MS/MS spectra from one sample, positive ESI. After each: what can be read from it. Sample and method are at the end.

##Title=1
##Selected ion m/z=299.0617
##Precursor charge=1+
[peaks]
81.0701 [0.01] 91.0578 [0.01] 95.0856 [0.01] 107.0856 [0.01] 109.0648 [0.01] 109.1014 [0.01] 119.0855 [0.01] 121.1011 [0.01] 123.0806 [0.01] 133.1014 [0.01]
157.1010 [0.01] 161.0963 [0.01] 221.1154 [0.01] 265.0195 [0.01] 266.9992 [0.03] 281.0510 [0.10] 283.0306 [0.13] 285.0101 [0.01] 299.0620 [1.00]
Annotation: Reads as metal adduct ion. Eluted at 8.1 min.

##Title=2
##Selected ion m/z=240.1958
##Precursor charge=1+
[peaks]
79.0542 [0.09][C6H7+] 81.0701 [0.27][C6H9+] 83.0857 [0.32][C6H11+] 91.0543 [0.10][C7H7+] 93.0700 [0.15][C7H9+] 95.0856 [0.44][C7H11+] 97.0650 [0.11][C6H9O+] 97.1012 [0.28][C7H13+] 106.0320 [0.40] 107.0857 [0.17][C8H11+]
109.1013 [0.23][C8H13+] 111.0805 [0.07][C7H11O+] 111.1169 [0.09][C8H15+] 121.1011 [0.31][C9H13+] 123.0804 [0.08][C8H11O+] 123.1168 [0.10][C9H15+] 124.1122 [0.10][C8H14N+] 125.0962 [0.06][C8H13O+] 134.1045 [0.07] 135.0264 [0.82]
135.1169 [0.14][C10H15+] 138.1279 [0.13][C9H16N+] 152.1432 [0.08][C10H18N+ loss of C4H8O2] 158.1904 [0.28][C10H24N+ loss of C4H2O2] 163.1484 [0.12][C12H19+ loss of C2H7NO2] 165.0910 [0.07] 177.1639 [0.22][C13H21+ loss of CH5NO2] 187.1480 [0.07][C14H19+ loss of 2 H2O + NH3] 190.1675 [0.06] 194.1904 [0.54][C13H24N+ loss of CH2O2]
195.1738 [0.12][C13H23O+ loss of CH3NO] 208.1340 [0.08] 212.2005 [0.12][C13H26NO+ loss of CO] 222.1855 [0.15][C14H24NO+ loss of H2O] 223.1334 [0.07] 240.1970 [1.00][precursor]
Annotation: The ion is C14H26NO2+. Eluted at 8.2 min.
Possible structures (probability): 14-amino-14-oxotetradecanoic acid, NC(=O)CCCCCCCCCCCCC(=O)O as [M+H-H2O]+ (in silico), p=0.11; azacyclopentadecane-2,15-dione, O=C1CCCCCCCCCCCCC(=O)N1 as [M+H]+, p=0.09; 13-cyanotridecanoic acid, N#CCCCCCCCCCCCCC(=O)O as [M+H]+, p=0.05; other, p=0.75

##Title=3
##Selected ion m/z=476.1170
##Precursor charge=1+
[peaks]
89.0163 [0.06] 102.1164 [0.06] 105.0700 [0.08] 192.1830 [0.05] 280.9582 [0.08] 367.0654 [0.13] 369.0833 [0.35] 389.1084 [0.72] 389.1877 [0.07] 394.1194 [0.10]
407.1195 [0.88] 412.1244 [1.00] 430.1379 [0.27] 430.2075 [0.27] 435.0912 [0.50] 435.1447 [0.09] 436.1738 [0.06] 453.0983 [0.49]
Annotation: Tentative formulas, best first: C20H23NNaO11+ (55% of fragment height). If right, neutral C20H23NO11, [M+Na]+. If C20H23NNaO11+: fragments: 412.1244 C18H22NO10+, 389.1084 C16H21O11+, 369.0833 C16H17O10+, 105.0700 C8H9+. Eluted at 13.2 min.

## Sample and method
Source given for the study: environmental samples
Acquired on: Q Exactive
Study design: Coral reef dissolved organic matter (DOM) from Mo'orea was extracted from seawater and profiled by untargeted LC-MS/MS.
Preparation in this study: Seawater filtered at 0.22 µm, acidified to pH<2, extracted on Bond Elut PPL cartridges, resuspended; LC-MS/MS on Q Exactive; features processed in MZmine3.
Method: Q Exactive LC-MS/MS, PPL extract
Setting: coral reef, Mo'orea
Material: seawater DOM (PPL extract)
Dataset: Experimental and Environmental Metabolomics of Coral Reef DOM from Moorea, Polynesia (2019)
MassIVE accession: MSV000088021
